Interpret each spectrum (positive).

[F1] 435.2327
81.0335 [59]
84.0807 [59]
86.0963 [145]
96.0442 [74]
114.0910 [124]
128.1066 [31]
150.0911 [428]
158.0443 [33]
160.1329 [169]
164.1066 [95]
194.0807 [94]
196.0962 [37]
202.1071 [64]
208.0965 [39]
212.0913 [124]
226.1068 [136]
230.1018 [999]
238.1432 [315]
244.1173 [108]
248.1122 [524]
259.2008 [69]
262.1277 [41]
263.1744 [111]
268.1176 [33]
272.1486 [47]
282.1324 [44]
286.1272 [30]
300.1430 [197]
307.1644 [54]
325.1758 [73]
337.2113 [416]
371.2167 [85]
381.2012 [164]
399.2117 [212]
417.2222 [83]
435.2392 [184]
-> Losses from the precursor: 2 H2O to 399.2117, 3 H2O to 381.2012. Candidate ion formulas, none certain: C19H35N2O9+ (96% of fragment height). The first would be C19H34N2O9 as [M+H]+. Assuming C19H35N2O9+: fragment formulas: 417.2222 C19H33N2O8+, 399.2117 C19H31N2O7+, 381.2012 C19H29N2O6+, 371.2167 C18H31N2O6+, 337.2113 C18H29N2O4+, 325.1758 C16H25N2O5+, 307.1644 C16H23N2O4+, 300.1430 C14H22NO6+, 272.1486 C13H22NO5+, 262.1277 C11H20NO6+, 259.2008 C13H27N2O3+, 248.1122 C10H18NO6+, 244.1173 C11H18NO5+, 238.1432 C13H20NO3+, 230.1018 C10H16NO5+, 226.1068 C11H16NO4+, 212.0913 C10H14NO4+, 202.1071 C9H16NO4+, 194.0807 C10H12NO3+, 164.1066 C10H14NO+, 160.1329 C8H18NO2+, 150.0911 C9H12NO+, 114.0910 C6H12NO+, 96.0442 C5H6NO+, 86.0963 C5H12N+, 84.0807 C5H10N+, 81.0335 C5H5O+. Observed at 2.5 min.

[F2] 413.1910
85.0282 [30]
118.0646 [342] (C8H8N+)
130.0646 [77] (C9H8N+)
132.0802 [56] (C9H10N+)
143.0724 [46]
144.0803 [48] (C10H10N+)
160.0752 [999] (C10H10NO+)
170.0594 [111] (C11H8NO+)
172.1115 [24]
174.0907 [186] (C11H12NO+)
188.0700 [34]
216.1013 [829] (C13H14NO2+)
234.1117 [744] (C13H16NO3+)
-> Likely Ethyl 2-hydroxy-3-(3-indolyl)propanoate glucoside, CCOC(=O)C(Cc1c[nH]c2ccccc12)OC1OC(CO)C(O)C(O)C1O or a close isomer (C19H25NO8, [M+NH4]+). Observed at 2.6 min.
Chance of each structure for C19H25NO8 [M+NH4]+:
Ethyl 2-hydroxy-3-(3-indolyl)propanoate glucoside, CCOC(=O)C(Cc1c[nH]c2ccccc12)OC1OC(CO)C(O)C(O)C1O, p=71%
something else, p=29%

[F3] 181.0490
79.0544 [28] (C6H7+)
81.0698 [30] (C6H9+ (loss of C3O4))
82.0413 [26]
85.0283 [61] (C4H5O2+ (loss of C5H4O2))
91.0541 [25] (C7H7+ (loss of C2H2O4))
93.0333 [12] (C6H5O+ (loss of C3H4O3))
93.0696 [67] (C7H9+ (loss of C2O4))
95.0491 [23] (C6H7O+ (loss of C3H2O3))
97.0281 [13] (C5H5O2+ (loss of C4H4O2))
97.0645 [41] (C6H9O+ (loss of C3O3))
107.0488 [27] (C7H7O+ (loss of C2H2O3))
107.0852 [63]
110.0359 [41] (C6H6O2+•)
111.0438 [37] (C6H7O2+ (loss of C3H2O2))
111.9680 [29]
119.0490 [14] (C8H7O+ (loss of CH2O3))
119.0849 [11]
121.0645 [31]
121.1010 [110]
123.0806 [11]
125.0596 [45] (C7H9O2+ (loss of C2O2))
135.0433 [30] (C8H7O2+ (loss of CH2O2))
135.0802 [34]
135.1160 [51]
137.0593 [83] (C8H9O2+ (loss of CO2))
137.0814 [11]
138.0310 [26] (C7H6O3+•)
142.0259 [99] (C6H6O4+•)
145.0280 [12] (C9H5O2+ (loss of 2 H2O))
145.1007 [15]
157.9738 [11]
163.0386 [103] (C9H7O3+ (loss of H2O))
163.0747 [16]
163.1116 [45]
171.0645 [64]
181.0491 [999] (C9H9O4+ (precursor))
-> Composition C9H9O4+; not identified further. Observed at 2.5 min.

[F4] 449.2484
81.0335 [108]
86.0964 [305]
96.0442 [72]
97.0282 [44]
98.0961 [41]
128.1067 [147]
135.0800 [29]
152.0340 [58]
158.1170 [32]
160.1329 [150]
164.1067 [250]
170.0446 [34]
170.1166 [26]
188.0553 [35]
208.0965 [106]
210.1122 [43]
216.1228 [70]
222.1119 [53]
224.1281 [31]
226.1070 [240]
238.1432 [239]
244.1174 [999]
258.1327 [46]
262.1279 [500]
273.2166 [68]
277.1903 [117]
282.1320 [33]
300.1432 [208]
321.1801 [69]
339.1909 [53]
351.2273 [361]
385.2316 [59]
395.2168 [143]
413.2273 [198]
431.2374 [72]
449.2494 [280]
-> Losses from the precursor: 2 H2O to 413.2273, 3 H2O to 395.2168. Candidate ion formulas, none certain: C20H37N2O9+ (96% of fragment height). The first would be C20H36N2O9 as [M+H]+. Assuming C20H37N2O9+: fragment formulas: 431.2374 C20H35N2O8+, 413.2273 C20H33N2O7+, 395.2168 C20H31N2O6+, 385.2316 C19H33N2O6+, 351.2273 C19H31N2O4+, 339.1909 C17H27N2O5+, 321.1801 C17H25N2O4+, 300.1432 C14H22NO6+, 273.2166 C14H29N2O3+, 262.1279 C11H20NO6+, 258.1327 C12H20NO5+, 244.1174 C11H18NO5+, 238.1432 C13H20NO3+, 226.1070 C11H16NO4+, 222.1119 C12H16NO3+, 216.1228 C10H18NO4+, 210.1122 C11H16NO3+, 208.0965 C11H14NO3+, 164.1067 C10H14NO+, 160.1329 C8H18NO2+, 152.0340 C7H6NO3+, 128.1067 C7H14NO+, 98.0961 C6H12N+, 97.0282 C5H5O2+, 96.0442 C5H6NO+, 86.0964 C5H12N+, 81.0335 C5H5O+. Observed at 2.7 min.

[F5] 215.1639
79.0542 [107] (C6H7+)
81.0699 [566] (C6H9+)
83.0491 [52] (C5H7O+)
83.0855 [178] (C6H11+)
85.0647 [185] (C5H9O+)
91.0540 [126] (C7H7+)
93.0697 [145] (C7H9+)
95.0853 [872] (C7H11+)
97.0646 [252] (C6H9O+)
97.1010 [99] (C7H13+)
99.0802 [101] (C6H11O+)
105.0696 [224] (C8H9+)
107.0853 [99] (C8H11+)
109.0647 [35]
109.1010 [82] (C8H13+)
111.0803 [50] (C7H11O+)
113.0959 [30]
115.0751 [27]
119.0853 [394] (C9H11+ (loss of C3H12O3))
121.1009 [131] (C9H13+ (loss of C3H10O3))
123.0801 [90]
123.1166 [26]
133.1008 [357] (C10H13+ (loss of C2H10O3))
135.1165 [214] (C10H15+ (loss of C2H8O3))
137.0959 [44] (C9H13O+ (loss of C3H10O2))
137.1321 [208] (C10H17+ (loss of C2H6O3))
161.1322 [999] (C12H17+ (loss of 3 H2O))
179.1426 [432] (C12H19O+ (loss of 2 H2O))
197.1531 [155] (C12H21O2+ (loss of H2O))
-> Ion C12H23O3+, likely [M+H]+ of C12H22O3; structure open. Observed at 2.6 min.

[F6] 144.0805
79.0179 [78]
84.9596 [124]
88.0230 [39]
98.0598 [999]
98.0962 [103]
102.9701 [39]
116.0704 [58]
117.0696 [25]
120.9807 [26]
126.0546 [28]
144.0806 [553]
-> Tentative composition C10H10N+. Possibly formed in the source. Observed at 2.6 min.

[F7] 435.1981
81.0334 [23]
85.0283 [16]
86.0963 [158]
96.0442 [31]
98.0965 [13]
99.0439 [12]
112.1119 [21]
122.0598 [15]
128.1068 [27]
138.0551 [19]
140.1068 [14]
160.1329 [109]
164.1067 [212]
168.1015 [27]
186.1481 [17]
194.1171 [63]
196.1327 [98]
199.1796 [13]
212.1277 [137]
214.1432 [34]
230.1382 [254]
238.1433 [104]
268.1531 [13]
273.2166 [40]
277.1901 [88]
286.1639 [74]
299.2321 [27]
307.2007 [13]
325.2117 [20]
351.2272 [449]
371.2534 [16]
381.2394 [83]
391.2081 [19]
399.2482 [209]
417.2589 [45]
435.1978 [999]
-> Low-mass fragments fit 164.1067 C10H14NO+, 160.1329 C8H18NO2+, 128.1068 C7H14NO+, 96.0442 C5H6NO+, 86.0963 C5H12N+, 81.0334 C5H5O+. Commonly read as 86.0963 (leucine or isoleucine immonium), though other structures fit. Observed at 2.6 min.

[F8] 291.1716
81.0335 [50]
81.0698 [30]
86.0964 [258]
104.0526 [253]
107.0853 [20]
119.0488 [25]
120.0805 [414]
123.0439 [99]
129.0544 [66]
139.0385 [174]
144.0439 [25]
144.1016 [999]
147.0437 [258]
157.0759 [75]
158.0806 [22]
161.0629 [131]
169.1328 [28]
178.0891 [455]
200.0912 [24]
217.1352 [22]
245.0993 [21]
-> Low-mass fragments fit 157.0759 C10H9N2+, 144.1016 C7H14NO2+, 139.0385 C7H7O3+, 129.0544 C6H9O3+, 123.0439 C7H7O2+, 120.0805 C8H10N+, 86.0964 C5H12N+. Commonly read as 120.0805 (phenylalanine immonium), 86.0964 (leucine or isoleucine immonium), though other structures fit. Observed at 2.5 min.

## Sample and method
Acquired on: Q Exactive
Run type: standard
Extract: methanol-water (1:1)
Method: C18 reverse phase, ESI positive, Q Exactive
Material: wine stain extract
Dataset: phase2 1000 teeth
Tags: Teeth, Stains
MassIVE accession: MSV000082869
